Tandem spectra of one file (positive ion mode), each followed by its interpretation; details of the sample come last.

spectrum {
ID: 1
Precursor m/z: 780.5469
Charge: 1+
146.9818 (100) (C2H5NaO4P+)
184.0733 (16)
465.2378 (7) (C23H39NaO6P+)
575.5029 (48)
597.4851 (77)
721.4783 (16) (C39H71NaO8P+ (loss of C3H9N))
780.5527 (5) (precursor)
}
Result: C42H80NNaO8P+; most likely C42H80NO8P as [M+Na]+. No structure assigned. Elutes at 1138 s.

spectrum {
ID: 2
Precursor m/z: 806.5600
146.9819 (53) (C2H5NaO4P+)
184.0734 (4)
601.5189 (28)
623.5010 (100)
747.4937 (59) (C41H73NaO8P+ (loss of C3H9N))
806.5677 (35) (precursor)
}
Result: Ion formula probably C44H82NNaO8P+. Likely class: Glycerophospholipids. This scan alone may not settle the call. Elutes at 1141 s.

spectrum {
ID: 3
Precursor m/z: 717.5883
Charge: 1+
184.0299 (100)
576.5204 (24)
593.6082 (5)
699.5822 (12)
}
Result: Ion formula probably C40H82N2O6P+. Elutes at 1151 s.

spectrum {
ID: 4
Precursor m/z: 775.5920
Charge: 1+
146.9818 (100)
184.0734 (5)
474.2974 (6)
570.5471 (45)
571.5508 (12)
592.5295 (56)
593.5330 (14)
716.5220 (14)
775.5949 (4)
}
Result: Ion formula probably C42H84N2O8P+. This scan alone may not settle the call. Elutes at 1154 s.

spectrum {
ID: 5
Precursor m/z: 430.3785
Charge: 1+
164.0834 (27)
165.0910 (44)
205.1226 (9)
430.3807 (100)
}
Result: Tentative formulas, best first: C25H53NO2P+ (score 0.08, explains 94%). Elutes at 1176 s.

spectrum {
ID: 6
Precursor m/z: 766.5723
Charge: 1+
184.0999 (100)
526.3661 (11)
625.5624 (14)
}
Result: The ion is C44H81NO7P+. This scan alone may not settle the call. Elutes at 1178 s.

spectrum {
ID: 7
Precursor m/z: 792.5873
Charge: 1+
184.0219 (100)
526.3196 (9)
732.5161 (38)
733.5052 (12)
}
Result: Ion formula probably C46H83NO7P+. This scan alone may not settle the call. Much of the strong signal is not assigned to this ion. Elutes at 1184 s.

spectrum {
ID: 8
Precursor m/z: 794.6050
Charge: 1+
184.0287 (100) (C8H9O3P+•)
611.5023 (17)
735.4607 (71)
736.4438 (11)
}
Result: The ion is C46H85NO7P+. Likely class: Glycerophospholipids. This scan alone may not settle the call. Elutes at 1190 s.

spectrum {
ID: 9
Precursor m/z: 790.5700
146.9819 (22) (C2H5NaO4P+)
585.5242 (18)
586.5278 (4)
607.5066 (42)
608.5095 (11)
731.4984 (100) (C41H73NaO7P+ (loss of C3H9N))
732.5026 (26)
790.5728 (15) (precursor)
}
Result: C44H82NNaO7P+; most likely C44H82NO7P as [M+Na]+. No structure assigned. Likely class: Glycerophospholipids. Elutes at 1191 s.

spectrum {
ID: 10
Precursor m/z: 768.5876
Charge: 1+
184.0886 (100)
502.3973 (6)
627.6116 (12)
708.5975 (15)
709.5903 (4) (C43H82O5P+ (loss of CHNO2))
}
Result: A weak lead: PC O-36:4, C44H82NO7P, [M+H]+. This scan alone may not settle the call. Elutes at 1202 s.

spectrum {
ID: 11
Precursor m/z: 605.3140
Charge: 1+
159.0608 (6)
215.1373 (12)
223.0537 (10)
241.0907 (13)
243.1845 (8)
271.2209 (41)
279.1087 (48)
297.1304 (14)
335.1692 (100)
343.0599 (4)
353.1542 (5)
437.1574 (5)
493.1896 (22) (C25H35O6P2+)
549.2507 (54) (C29H43O6P2+ (loss of C4H8))
}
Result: [M+H]+ of C33H50O6P2, probably Bis (2,4-di-tert-butylphenyl) pentaerythritol diphosphite, CC(C)(C)c1ccc(OP2OCC3(CO2)COP(Oc2ccc(C(C)(C)C)cc2C(C)(C)C)OC3)c(C(C)(C)C)c1. This scan alone may not settle the call. Elutes at 1204 s.
Ranked candidates for C33H50O6P2 [M+H]+: Bis (2,4-di-tert-butylphenyl) pentaerythritol diphosphite, CC(C)(C)c1ccc(OP2OCC3(CO2)COP(Oc2ccc(C(C)(C)C)cc2C(C)(C)C)OC3)c(C(C)(C)C)c1, p=73%; none of these, p=27%

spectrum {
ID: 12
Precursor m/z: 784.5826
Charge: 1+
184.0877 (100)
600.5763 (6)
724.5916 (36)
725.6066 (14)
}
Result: C44H83NO8P+; most likely C44H82NO8P as [M+H]+. No structure assigned. Elutes at 1205 s.

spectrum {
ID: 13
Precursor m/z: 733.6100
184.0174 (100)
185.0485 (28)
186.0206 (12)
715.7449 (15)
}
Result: Ion formula probably C41H84N2O6P+. The selected precursor is its M+2 isotope peak. Elutes at 1212 s.

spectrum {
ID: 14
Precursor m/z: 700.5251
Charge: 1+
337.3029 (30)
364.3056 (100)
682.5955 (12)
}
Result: Ion formula probably C39H75NO7P+. This scan alone may not settle the call. Elutes at 1223 s.

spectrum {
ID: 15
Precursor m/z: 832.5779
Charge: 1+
146.9818 (52) (C2H5NaO4P+)
341.3051 (9) (C21H41O3+)
489.2375 (5) (C25H39NaO6P+)
627.5350 (16)
628.5389 (5)
649.5161 (100)
650.5198 (33)
773.5085 (17) (C43H75NaO8P+ (loss of C3H9N))
774.5122 (7)
832.5825 (4) (precursor)
}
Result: The ion is C46H84NNaO8P+. Likely class: Glycerophospholipids. Elutes at 1230 s.

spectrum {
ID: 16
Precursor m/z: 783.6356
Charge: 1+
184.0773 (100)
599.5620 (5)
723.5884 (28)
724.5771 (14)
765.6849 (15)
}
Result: The ion is C45H88N2O6P+. This scan alone may not settle the call. Elutes at 1233 s.

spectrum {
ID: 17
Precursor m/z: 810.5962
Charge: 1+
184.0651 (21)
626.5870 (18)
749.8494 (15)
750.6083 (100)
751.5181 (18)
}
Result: Ion formula probably C46H85NO8P+. Much of the strong signal is not assigned to this ion. Elutes at 1244 s.

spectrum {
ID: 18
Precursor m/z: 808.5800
146.9819 (54) (C2H5NaO4P+)
603.5350 (29)
625.5164 (100)
749.5095 (63) (C41H75NaO8P+ (loss of C3H9N))
808.5832 (42) (precursor)
}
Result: Ion formula probably C44H84NNaO8P+. Likely class: Glycerophospholipids. Elutes at 1244 s.

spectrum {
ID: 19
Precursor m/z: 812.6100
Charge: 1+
184.0303 (100)
185.0052 (14)
628.5637 (7)
751.5635 (9) (C44H80O7P+ (loss of C2H7NO))
752.5663 (50)
}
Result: C46H87NO8P+; most likely C46H86NO8P as [M+H]+. No structure assigned. This scan alone may not settle the call. Elutes at 1245 s.

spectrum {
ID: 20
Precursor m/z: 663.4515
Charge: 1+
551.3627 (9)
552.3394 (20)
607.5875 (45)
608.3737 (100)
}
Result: The ion is C42H64O4P+. This scan alone may not settle the call. Much of the strong signal is not assigned to this ion. Elutes at 1256 s.

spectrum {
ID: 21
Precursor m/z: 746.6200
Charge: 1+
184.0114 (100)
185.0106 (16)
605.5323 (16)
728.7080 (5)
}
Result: Ion formula probably C42H86N2O6P+. The selected precursor is its M+1 isotope peak. Elutes at 1269 s.

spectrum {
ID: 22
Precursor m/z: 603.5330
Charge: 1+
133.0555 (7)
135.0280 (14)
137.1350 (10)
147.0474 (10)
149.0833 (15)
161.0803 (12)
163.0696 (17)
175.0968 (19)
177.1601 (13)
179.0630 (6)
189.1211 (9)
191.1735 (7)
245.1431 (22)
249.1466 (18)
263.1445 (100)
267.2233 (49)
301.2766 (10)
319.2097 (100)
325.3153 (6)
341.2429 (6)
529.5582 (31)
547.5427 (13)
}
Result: The ion is C39H71O4+. This scan alone may not settle the call. Elutes at 1270 s.

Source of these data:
Organism: Homo sapiens
Instrument: LTQ Velos ETD
Clinical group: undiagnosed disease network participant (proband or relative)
Method: LC-MS/MS lipidomics positive mode
Material: blood plasma
Title: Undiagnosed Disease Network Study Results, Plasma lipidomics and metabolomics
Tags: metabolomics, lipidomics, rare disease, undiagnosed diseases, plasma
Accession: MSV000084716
